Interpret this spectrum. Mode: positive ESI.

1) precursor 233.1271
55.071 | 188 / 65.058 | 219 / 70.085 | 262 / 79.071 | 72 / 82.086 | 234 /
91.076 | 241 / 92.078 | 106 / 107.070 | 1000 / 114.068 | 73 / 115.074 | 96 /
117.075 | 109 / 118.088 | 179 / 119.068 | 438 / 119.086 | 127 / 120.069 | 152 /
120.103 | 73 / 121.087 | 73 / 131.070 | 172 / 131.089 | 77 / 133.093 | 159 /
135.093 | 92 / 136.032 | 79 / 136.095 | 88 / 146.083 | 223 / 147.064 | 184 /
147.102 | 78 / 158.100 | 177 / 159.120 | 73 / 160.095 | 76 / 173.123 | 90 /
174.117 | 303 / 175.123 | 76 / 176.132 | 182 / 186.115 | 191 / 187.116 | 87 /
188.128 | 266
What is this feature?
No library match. Formula: undetermined. Fragments with one fitting formula: 120.103 C5H14NO2+, 119.086 C9H11+, 91.076 C4H11O2+. Retention 41 s.

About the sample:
Organism listed for the study: Marine sponges, algae and tunicates
Study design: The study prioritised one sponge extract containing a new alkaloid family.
Sample: extract: n-BuOH partition of EtOH extract; method: UPLC-QTOF MS/MS, Agilent 6545; material: marine sponge n-BuOH extract
Study: Marine Specimens Lab
